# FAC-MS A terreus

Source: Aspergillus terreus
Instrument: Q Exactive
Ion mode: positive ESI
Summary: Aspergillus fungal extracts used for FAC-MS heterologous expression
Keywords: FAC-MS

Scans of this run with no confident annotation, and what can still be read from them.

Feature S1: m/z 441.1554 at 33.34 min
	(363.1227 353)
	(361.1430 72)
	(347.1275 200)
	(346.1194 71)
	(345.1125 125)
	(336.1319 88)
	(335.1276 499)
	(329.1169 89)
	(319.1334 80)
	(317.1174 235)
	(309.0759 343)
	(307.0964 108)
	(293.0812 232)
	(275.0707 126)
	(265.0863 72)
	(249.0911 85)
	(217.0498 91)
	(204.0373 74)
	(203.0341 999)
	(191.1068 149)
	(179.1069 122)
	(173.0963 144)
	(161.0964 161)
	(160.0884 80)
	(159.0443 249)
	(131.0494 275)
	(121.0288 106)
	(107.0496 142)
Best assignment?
Probably not a sample metabolite as such: calcium adduct ion, CaC16H30N2O8Na+.

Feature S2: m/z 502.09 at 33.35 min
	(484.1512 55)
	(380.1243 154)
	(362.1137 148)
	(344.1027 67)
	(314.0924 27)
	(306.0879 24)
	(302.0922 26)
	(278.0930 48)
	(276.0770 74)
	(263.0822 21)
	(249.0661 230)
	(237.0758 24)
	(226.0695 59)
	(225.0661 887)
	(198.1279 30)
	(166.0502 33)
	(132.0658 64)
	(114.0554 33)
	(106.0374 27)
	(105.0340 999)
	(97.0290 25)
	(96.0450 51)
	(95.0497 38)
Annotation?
Fragments with one fitting formula: 132.0658 C5H10NO3+, 96.0450 C5H6NO+.

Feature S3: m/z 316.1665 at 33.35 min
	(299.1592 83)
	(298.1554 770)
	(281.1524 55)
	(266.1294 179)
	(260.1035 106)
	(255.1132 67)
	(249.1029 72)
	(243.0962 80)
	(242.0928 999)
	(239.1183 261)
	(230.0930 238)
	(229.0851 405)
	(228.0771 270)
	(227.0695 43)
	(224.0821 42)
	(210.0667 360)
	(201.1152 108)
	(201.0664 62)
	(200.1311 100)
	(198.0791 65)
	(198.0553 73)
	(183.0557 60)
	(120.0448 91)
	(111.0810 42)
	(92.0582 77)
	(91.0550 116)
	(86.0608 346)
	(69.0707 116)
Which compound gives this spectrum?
Probably not a sample metabolite as such: calcium adduct ion, CaC11H29N2O4Na+.
